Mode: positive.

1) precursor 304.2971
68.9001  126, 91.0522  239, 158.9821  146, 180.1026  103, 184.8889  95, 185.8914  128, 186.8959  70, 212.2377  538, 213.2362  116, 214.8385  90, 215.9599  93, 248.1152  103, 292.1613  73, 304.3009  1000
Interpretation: Tentatively Benzododecinium, CCCCCCCCCCCC[N+](C)(C)Cc1ccccc1 or a related isomer (C21H38N, [M]+). Eluted at 570 s.

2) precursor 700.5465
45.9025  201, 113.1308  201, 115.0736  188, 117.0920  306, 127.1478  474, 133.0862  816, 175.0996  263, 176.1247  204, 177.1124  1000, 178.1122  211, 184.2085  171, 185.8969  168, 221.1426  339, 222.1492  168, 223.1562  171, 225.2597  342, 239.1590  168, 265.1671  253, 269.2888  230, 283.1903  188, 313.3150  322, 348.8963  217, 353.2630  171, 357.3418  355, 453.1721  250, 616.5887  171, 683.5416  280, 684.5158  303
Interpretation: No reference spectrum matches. No confident formula. Small ions: 127.1478 C9H19+, 113.1308 C8H17+. Eluted at 571 s.

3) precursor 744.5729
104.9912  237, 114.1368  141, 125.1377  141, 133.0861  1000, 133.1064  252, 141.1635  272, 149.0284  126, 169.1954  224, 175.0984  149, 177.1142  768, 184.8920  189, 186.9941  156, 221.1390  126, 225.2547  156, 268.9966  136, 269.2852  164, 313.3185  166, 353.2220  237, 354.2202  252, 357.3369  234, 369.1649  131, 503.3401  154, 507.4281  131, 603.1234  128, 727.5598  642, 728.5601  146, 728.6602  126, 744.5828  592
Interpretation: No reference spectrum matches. No confident formula. Small ions: 169.1954 C12H25+, 141.1635 C10H21+. Eluted at 570 s.

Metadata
Instrument: impact
Extract: carbon solid-phase filter
Method: injection 20 uL
Material: sea surface water
Project: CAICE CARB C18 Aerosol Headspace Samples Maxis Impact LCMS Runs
